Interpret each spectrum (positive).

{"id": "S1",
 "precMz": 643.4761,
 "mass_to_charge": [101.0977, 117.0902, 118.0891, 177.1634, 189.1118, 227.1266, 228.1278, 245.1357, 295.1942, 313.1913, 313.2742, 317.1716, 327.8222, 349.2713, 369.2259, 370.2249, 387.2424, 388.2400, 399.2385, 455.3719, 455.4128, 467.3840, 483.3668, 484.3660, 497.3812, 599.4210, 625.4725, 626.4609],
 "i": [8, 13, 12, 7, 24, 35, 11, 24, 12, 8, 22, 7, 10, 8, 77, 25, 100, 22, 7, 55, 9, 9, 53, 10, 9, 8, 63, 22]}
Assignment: Best ion formula, uncertain: C36H67O9+. This scan alone may not settle the call. RT = 8.2 min

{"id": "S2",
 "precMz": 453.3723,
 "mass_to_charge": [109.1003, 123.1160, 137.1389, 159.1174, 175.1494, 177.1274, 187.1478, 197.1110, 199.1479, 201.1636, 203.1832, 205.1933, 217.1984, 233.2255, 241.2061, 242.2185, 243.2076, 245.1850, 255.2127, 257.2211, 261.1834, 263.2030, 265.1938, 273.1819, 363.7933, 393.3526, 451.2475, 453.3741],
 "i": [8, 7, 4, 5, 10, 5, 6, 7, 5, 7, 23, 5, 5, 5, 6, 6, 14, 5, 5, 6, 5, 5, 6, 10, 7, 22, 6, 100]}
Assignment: Best ion formula, uncertain: C31H49O2+. RT = 8.8 min

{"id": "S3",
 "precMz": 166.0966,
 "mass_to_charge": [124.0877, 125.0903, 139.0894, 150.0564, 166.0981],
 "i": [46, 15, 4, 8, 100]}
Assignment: Ion C8H12N3O+, likely [M+H]+ of C8H11N3O; structure open. This scan alone may not settle the call. (p = 0.84). RT = 8.3 min.
Assigned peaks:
  124.0877: C6H10N3+ (loss of C2H2O)
  166.0981: C8H12N3O+ (precursor)

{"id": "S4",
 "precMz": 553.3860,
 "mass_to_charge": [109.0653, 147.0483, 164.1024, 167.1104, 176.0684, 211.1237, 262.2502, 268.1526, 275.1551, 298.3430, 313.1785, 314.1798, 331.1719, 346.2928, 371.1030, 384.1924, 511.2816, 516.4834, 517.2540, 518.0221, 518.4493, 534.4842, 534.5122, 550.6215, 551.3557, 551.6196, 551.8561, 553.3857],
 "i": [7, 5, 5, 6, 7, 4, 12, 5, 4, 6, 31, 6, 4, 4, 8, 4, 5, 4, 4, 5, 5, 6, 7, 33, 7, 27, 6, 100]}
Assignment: Best ion formula, uncertain: C33H54NaO5+. This scan alone may not settle the call. RT = 8.9 min

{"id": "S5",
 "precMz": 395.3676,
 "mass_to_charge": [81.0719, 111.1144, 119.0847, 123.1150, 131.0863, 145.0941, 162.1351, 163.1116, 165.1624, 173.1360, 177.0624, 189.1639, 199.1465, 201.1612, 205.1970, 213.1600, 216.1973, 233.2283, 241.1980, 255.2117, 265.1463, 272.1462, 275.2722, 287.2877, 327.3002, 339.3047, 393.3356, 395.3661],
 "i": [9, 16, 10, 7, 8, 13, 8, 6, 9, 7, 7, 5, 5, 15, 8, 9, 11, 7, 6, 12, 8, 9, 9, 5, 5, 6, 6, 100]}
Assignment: The ion is C29H47+. This scan alone may not settle the call. RT = 8.3 min

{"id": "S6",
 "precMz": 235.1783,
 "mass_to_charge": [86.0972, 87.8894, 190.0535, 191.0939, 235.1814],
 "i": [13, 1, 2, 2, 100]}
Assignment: Ion C14H23N2O+, likely [M+H]+ of C14H22N2O; structure open. This scan alone may not settle the call. (p = 0.81). RT = 9.1 min.
Assigned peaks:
  86.0972: C5H12N+
  235.1814: C14H23N2O+ (precursor)

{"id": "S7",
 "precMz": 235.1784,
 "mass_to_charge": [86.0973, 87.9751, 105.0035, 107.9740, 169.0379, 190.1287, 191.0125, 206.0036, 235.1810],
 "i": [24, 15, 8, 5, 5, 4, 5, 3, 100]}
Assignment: The ion is C14H23N2O+. This scan alone may not settle the call. RT = 9.8 min

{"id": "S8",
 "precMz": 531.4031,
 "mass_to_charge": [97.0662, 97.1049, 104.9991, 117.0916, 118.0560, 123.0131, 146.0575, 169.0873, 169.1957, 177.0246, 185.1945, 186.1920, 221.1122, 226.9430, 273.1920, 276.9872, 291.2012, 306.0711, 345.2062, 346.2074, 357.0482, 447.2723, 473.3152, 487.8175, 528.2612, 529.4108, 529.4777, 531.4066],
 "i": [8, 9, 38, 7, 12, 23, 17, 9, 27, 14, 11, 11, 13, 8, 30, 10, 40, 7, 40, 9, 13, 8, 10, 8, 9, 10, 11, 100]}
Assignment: The ion is C30H59O5S+. This scan alone may not settle the call. RT = 8.9 min

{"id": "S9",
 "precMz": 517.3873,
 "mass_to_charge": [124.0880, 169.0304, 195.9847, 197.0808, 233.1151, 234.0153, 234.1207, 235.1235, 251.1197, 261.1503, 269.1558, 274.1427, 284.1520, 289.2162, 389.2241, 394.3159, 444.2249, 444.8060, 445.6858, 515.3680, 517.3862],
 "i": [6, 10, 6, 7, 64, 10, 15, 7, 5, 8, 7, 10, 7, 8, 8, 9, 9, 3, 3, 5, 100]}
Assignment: Best ion formula, uncertain: C32H53O5+. This scan alone may not settle the call. RT = 8.6 min

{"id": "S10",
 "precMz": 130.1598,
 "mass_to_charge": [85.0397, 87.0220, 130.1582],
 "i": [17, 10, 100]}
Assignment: Best ion formula, uncertain: C8H20N+. This scan alone may not settle the call. RT = 9.1 min

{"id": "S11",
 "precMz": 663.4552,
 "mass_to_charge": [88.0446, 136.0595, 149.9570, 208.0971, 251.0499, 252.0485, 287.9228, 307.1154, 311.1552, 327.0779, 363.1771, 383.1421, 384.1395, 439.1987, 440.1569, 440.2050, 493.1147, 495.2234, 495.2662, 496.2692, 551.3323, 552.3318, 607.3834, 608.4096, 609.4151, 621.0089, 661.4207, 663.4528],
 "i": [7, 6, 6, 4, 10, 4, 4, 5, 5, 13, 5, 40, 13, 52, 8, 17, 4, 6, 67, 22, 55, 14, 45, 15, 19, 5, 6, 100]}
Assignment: [M+H]+ of C42H63O4P, probably Tris(2,4-di-tert-butylphenyl)phosphate, CC(C)(C)c1ccc(OP(=O)(Oc2ccc(C(C)(C)C)cc2C(C)(C)C)Oc2ccc(C(C)(C)C)cc2C(C)(C)C)c(C(C)(C)C)c1. RT = 9.9 min

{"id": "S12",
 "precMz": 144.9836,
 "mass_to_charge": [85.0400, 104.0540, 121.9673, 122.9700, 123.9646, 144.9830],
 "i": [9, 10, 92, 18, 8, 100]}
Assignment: Best ion formula, uncertain: C5H2N2NaS+. This scan alone may not settle the call. Some main peaks are unassigned, so the spectrum may be mixed. RT = 10.0 min

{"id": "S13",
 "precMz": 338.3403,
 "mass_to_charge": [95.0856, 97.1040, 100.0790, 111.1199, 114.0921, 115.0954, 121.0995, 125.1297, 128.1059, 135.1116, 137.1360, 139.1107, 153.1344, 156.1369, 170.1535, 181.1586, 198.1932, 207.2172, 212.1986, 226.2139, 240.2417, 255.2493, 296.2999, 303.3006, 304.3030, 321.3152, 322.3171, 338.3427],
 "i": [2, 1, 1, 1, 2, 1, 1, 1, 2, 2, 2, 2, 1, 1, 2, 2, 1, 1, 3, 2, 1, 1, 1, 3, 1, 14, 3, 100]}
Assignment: Probably FA 22:1 amide, C22H43NO, as [M+H]+. (p = 0.75). RT = 8.3 min.
Assigned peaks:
  95.0856: C7H11+
  114.0921: C6H12NO+
  128.1059: C7H14NO+
  139.1107: C9H15O+
  156.1369: C9H18NO+
  170.1535: C10H20NO+
  181.1586: C12H21O+
  321.3152: C22H41O+ (loss of NH3)
  338.3427: C22H44NO+ (precursor)

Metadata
Sample origin: Homo sapiens
Mass spectrometer: maXis
Preparation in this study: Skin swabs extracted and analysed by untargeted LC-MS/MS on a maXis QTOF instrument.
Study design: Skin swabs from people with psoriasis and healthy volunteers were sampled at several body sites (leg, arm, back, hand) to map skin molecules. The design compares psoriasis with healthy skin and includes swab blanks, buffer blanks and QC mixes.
Material: skin swab
Clinical group: psoriasis
Dataset: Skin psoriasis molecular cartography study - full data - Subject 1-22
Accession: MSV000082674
